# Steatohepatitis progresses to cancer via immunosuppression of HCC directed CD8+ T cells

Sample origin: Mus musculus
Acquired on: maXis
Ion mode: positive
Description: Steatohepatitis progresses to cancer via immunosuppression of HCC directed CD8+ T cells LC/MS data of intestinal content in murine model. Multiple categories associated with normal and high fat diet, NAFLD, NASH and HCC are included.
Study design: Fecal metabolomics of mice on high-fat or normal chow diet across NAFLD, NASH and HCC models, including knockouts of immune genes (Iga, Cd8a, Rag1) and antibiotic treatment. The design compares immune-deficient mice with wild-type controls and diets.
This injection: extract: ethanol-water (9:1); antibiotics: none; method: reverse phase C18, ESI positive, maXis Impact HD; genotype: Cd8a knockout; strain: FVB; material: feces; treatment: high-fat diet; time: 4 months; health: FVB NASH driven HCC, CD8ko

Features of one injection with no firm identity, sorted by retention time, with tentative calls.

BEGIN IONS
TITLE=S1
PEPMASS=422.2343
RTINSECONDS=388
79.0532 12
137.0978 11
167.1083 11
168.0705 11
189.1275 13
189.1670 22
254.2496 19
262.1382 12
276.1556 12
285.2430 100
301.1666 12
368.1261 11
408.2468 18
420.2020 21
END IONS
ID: [M+H-H2O]+ of C23H37NO5S; a weak lead is LTE4, CCCCCC=CCC=CC=CC=CC(SCC(N)C(=O)O)C(O)CCCC(=O)O or something close to it. This scan alone may not settle the call.
Chance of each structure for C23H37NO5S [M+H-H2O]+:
  LTE4, CCCCCC=CCC=CC=CC=CC(SCC(N)C(=O)O)C(O)CCCC(=O)O 0.54
  something else 0.46

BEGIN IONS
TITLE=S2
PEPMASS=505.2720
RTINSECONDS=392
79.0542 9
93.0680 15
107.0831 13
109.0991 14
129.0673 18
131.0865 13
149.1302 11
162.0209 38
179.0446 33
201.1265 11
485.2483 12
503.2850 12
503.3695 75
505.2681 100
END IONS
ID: Low-mass fragments fit 79.0542 C6H7+.

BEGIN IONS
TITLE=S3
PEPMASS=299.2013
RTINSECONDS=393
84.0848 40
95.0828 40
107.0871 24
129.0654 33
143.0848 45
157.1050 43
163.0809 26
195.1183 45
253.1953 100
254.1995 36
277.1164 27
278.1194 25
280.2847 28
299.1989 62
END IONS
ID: Mass differences fit CH2O2 to 253.1953. Tentative composition C20H27O2+. This scan alone may not settle the call. Much of the strong signal is not assigned to this ion.

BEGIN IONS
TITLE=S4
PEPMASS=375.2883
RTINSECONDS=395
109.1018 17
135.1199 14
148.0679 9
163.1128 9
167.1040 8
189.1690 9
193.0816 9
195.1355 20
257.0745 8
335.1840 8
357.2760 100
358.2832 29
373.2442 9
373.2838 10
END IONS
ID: Composition C24H39O3+; not identified further. This scan alone may not settle the call.

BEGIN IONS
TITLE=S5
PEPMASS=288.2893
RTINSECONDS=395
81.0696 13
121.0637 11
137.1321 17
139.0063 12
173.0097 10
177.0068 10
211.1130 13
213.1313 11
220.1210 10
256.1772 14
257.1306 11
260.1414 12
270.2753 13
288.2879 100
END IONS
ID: Tentative composition C17H38NO2+.

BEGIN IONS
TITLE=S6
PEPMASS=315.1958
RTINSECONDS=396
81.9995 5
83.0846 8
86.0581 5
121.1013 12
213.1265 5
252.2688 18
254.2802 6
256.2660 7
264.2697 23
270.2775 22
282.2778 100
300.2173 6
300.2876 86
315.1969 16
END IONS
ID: Tentative composition C20H27O3+. This scan alone may not settle the call. Much of the strong signal is not assigned to this ion.

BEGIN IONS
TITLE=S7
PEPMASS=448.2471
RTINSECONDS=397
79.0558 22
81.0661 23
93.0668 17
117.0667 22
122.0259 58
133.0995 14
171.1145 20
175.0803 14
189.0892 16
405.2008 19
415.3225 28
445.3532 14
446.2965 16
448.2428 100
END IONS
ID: Unassigned.

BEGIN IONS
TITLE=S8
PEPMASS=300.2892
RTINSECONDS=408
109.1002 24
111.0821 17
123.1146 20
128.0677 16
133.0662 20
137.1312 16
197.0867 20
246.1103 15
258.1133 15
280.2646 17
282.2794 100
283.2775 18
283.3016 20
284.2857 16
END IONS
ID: Mass differences fit H2O to 282.2794. Composition C18H38NO2+; not identified further. Much of the strong signal is not assigned to this ion.

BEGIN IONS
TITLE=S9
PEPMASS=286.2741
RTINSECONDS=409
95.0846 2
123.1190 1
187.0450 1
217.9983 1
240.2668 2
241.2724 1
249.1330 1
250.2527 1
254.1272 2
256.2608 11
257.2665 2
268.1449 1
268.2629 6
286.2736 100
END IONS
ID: Mass differences fit H2O to 268.2629. C17H36NO2+; most likely C17H35NO2 as [M+H]+. No structure assigned.

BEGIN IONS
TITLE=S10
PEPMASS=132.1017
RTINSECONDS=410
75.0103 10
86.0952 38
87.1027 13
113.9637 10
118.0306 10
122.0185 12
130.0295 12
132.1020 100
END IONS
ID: Mass differences fit CH2O2 to 86.0952. Composition C6H14NO2+; not identified further. This scan alone may not settle the call.

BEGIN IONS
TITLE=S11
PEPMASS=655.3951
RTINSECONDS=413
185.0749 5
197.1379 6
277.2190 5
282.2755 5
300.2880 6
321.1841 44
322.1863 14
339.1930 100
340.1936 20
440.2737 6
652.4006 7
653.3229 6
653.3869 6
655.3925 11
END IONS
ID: Tentative composition C40H56NaO6+.

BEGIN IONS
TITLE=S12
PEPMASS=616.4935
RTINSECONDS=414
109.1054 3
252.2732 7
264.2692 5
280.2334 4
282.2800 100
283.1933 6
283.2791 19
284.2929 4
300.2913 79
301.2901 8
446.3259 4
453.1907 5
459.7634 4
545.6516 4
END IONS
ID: C38H66NO5+; most likely C38H65NO5 as [M+H]+. No structure assigned.

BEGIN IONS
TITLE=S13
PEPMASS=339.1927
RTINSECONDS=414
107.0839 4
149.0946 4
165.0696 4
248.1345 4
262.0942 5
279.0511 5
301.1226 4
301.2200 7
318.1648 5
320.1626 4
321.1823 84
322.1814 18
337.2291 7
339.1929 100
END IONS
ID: Mass differences fit H2O to 321.1823. Tentative composition C20H28NaO3+.

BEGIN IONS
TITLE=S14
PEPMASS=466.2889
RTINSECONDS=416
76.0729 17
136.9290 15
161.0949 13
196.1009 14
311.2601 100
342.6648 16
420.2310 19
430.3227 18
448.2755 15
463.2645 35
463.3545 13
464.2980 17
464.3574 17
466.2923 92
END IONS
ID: No confident match or formula.

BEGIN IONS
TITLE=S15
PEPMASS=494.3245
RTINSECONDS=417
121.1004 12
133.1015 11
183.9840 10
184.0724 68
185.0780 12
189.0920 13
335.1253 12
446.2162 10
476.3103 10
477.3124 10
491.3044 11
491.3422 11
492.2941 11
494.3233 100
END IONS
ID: Tentative composition C24H49NO7P+.
